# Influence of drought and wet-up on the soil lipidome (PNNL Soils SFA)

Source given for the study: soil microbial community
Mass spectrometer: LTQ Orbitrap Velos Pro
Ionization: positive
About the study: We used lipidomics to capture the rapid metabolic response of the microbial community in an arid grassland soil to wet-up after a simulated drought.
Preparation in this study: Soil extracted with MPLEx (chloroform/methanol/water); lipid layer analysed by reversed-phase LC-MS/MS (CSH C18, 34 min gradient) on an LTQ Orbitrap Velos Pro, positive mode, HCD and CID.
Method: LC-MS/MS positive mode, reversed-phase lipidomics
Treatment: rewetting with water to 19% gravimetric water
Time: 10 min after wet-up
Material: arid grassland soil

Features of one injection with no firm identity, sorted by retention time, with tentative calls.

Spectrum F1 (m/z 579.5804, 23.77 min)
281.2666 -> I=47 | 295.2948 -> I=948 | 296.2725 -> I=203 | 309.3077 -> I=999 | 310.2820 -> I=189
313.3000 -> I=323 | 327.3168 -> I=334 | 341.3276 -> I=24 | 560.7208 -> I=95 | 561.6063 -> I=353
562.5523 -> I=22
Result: The ion is C37H75N2O2+. This scan alone may not settle the call. Some main peaks are unassigned, so the spectrum may be mixed.

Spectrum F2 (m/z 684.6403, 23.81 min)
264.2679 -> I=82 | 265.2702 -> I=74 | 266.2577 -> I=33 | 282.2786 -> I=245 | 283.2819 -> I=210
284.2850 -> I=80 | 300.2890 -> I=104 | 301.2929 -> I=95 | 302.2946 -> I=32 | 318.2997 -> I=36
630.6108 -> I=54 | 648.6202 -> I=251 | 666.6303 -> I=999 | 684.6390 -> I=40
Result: Losses from the precursor: H2O to 666.6303, 2 H2O to 648.6202. Tentative composition C42H84NO5+. What was isolated is the M+2 isotope of that ion.

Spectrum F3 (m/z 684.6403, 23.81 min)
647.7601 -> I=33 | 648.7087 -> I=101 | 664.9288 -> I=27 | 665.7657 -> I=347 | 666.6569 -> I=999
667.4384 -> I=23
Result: Reads as inorganic or metal-containing ion. Estimated probability 0.80.

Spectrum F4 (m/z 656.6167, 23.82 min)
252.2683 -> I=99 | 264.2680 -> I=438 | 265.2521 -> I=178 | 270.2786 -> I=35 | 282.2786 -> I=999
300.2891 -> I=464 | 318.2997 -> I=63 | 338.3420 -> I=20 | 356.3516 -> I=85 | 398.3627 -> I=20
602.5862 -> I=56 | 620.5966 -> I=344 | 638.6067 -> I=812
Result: Losses from the precursor: H2O to 638.6067, 2 H2O to 620.5966. Tentatively the lipid Cer 40:0;O4 (C40H81NO5, [M+H]+). Estimated probability 0.55.

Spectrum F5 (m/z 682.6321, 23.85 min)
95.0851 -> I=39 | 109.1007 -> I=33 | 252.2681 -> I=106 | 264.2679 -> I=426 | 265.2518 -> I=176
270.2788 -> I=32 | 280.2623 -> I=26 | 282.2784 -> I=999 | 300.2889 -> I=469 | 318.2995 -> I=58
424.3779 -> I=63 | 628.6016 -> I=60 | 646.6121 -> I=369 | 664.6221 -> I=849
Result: Losses from the precursor: H2O to 664.6221, 2 H2O to 646.6121. Tentatively the lipid Cer 42:1;O4 (C42H83NO5, [M+H]+). Estimated probability 0.55.

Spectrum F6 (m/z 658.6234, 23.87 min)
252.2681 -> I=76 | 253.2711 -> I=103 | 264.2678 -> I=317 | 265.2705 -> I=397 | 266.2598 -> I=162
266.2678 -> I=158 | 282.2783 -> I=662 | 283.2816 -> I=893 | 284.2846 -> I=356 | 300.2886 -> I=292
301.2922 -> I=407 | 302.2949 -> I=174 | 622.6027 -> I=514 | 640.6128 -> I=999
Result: Losses from the precursor: H2O to 640.6128, 2 H2O to 622.6027. Tentative composition C40H82NO5+. What was isolated is the M+2 isotope of that ion.

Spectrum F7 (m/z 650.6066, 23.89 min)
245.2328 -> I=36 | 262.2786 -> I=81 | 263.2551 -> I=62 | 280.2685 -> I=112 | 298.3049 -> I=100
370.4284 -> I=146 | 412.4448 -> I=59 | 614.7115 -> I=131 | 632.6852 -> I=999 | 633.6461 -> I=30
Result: The ion is C41H80NO4+. This scan alone may not settle the call. Some main peaks are unassigned, so the spectrum may be mixed.

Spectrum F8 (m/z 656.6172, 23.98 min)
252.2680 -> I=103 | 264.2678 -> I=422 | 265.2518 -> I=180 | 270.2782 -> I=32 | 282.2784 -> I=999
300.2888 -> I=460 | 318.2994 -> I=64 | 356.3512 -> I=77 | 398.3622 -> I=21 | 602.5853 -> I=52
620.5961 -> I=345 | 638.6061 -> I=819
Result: Losses from the precursor: H2O to 638.6061, 2 H2O to 620.5961. Tentatively the lipid Cer 40:0;O4 (C40H81NO5, [M+H]+). Estimated probability 0.55.
